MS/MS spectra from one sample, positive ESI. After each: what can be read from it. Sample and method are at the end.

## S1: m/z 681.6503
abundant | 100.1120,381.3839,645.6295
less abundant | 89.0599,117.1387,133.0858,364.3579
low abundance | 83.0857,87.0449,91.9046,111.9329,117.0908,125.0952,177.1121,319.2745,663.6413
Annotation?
Losses from the precursor: 2 H2O to 645.6295. [M+H]+ of C42H84N2O4; a weak lead is CCCCCCC(O)CCCCCCCCCCC(=O)NCCCCCCNC(=O)CCCCCCCCCCC(O)CCCCCC or something close to it. Likely class: Fatty Acyls. RT = 759 s.
Candidates for C42H84N2O4 [M+H]+, with the chance of each: CCCCCCC(O)CCCCCCCCCCC(=O)NCCCCCCNC(=O)CCCCCCCCCCC(O)CCCCCC (0.58) | something else (0.42)

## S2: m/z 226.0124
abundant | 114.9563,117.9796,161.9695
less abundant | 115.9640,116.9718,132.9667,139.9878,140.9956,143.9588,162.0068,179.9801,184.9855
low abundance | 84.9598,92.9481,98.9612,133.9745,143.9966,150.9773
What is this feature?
Reads as inorganic or metal-containing ion. RT = 787 s

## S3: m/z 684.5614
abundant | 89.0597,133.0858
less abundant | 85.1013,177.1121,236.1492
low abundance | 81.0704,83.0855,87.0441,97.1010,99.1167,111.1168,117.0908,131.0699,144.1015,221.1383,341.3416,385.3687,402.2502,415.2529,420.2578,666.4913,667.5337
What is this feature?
[M+NH4]+ of C36H74O10; probably CCCCCCCCCCCCCCCCCCOCCOCCOCCOCCOCCOCCOCCOCCOCCO or a near isomer. Likely class: Organooxygen compounds. RT = 756 s.
Candidates for C36H74O10 [M+NH4]+, with the chance of each: CCCCCCCCCCCCCCCCCCOCCOCCOCCOCCOCCOCCOCCOCCOCCO (0.71) | something else (0.29)

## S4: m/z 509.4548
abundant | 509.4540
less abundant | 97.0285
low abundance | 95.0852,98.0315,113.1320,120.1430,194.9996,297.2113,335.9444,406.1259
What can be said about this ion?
The ion is C30H62NaO4+. Another ion of the same compound would help confirm this. RT = 770 s

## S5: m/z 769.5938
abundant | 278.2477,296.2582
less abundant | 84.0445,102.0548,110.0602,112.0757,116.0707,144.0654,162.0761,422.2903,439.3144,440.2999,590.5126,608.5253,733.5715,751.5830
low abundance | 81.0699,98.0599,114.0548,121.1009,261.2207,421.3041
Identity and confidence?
Losses from the precursor: H2O to 751.5830, 2 H2O to 733.5715. By mass alone: 162.0761 C6H12NO4+, 144.0654 C6H10NO3+, 84.0445 C4H6NO+. Possible markers: 84.0445 (glutamate or glutamine fragment). RT = 780 s

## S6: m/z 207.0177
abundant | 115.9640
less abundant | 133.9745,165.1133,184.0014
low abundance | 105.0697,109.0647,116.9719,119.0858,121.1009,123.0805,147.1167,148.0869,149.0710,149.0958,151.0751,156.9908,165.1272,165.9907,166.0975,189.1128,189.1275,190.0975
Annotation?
No confident match or formula. RT = 789 s

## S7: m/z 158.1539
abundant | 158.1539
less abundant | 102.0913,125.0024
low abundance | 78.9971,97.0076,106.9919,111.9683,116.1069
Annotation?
Losses from the precursor: C4H8 to 102.0913. Ion C9H20NO+, likely [M+H]+ of C9H19NO; structure open. RT = 813 s

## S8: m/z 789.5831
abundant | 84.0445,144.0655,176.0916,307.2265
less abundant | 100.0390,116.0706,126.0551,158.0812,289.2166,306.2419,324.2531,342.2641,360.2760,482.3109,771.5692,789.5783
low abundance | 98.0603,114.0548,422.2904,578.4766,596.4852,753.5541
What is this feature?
Best ion formula, uncertain: C42H81N2O11+. Another ion of the same compound would help confirm this. RT = 773 s

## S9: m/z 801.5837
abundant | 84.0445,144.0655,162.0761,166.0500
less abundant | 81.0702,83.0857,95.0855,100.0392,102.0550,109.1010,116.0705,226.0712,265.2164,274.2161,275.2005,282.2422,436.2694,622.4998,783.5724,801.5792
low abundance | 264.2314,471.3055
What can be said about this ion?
Losses from the precursor: H2O to 783.5724. By mass alone: 162.0761 C6H12NO4+, 144.0655 C6H10NO3+, 84.0445 C4H6NO+. Possible markers: 84.0445 (glutamate or glutamine fragment). RT = 768 s

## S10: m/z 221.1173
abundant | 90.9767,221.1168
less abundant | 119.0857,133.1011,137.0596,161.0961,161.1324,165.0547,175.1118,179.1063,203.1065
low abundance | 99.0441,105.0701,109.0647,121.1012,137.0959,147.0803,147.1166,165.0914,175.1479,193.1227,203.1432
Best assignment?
Losses from the precursor: C2H2O to 179.1063, CH2O2 to 175.1118, C4H8 to 165.0547, C2H4O2 to 161.0961. The ion is C13H17O3+. RT = 815 s

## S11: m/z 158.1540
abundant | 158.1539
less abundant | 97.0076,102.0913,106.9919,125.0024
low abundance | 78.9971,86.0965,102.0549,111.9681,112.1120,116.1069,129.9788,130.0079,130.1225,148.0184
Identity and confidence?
Losses from the precursor: C2H6O to 112.1120, C4H8 to 102.0913. Ion C9H20NO+, likely [M+H]+ of C9H19NO; structure open. RT = 792 s

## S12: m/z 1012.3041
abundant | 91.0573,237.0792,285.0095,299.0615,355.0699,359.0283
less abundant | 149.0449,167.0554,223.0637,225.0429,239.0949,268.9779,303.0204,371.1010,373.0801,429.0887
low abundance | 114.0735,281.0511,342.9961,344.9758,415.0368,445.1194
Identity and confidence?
Reads as siloxane background ion. RT = 773 s

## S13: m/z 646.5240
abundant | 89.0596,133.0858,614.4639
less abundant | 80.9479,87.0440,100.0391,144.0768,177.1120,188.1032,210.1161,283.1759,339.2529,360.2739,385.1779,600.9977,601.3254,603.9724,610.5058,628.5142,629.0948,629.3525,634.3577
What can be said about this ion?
Losses from the precursor: H2O to 628.5142. By mass alone: 144.0768 C5H10N3O2+, 133.0858 C6H13O3+, 89.0596 C4H9O2+. Possible markers: 133.0858 (polyethylene glycol unit), 89.0596 (polyethylene glycol unit). RT = 785 s

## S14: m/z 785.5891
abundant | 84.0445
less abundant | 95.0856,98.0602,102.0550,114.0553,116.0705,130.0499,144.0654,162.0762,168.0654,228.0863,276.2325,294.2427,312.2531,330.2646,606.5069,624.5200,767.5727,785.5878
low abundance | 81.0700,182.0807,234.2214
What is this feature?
Best ion formula, uncertain: C43H81N2O10+. RT = 776 s

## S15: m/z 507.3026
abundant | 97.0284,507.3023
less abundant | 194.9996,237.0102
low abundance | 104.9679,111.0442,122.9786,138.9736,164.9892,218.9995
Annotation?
By mass alone: 111.0442 C6H7O2+, 97.0284 C5H5O2+. Candidate ion formulas, none certain: C22H43N4O9+ (score 0.35, explains 79%). RT = 777 s

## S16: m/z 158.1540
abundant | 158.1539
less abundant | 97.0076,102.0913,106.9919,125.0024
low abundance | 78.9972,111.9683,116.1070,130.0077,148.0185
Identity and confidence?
Losses from the precursor: C4H8 to 102.0913. Ion C9H20NO+, likely [M+H]+ of C9H19NO; structure open. RT = 897 s

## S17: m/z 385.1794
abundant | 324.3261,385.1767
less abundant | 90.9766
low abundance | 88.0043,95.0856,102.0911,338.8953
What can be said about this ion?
By mass alone: 102.0911 C5H12NO+, 95.0856 C7H11+. RT = 786 s

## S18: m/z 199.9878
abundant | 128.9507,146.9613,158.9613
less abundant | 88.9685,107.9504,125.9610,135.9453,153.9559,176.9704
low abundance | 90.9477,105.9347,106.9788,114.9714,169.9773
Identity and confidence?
Reads as inorganic or metal-containing ion. RT = 824 s

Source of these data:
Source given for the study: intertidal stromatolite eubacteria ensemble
Instrument: Q Exactive
Study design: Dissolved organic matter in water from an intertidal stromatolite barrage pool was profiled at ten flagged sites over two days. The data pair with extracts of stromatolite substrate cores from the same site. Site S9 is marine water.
Material: pool water (dissolved organic matter)
Site: S10
Setting: stromatolite barrage pool
Method: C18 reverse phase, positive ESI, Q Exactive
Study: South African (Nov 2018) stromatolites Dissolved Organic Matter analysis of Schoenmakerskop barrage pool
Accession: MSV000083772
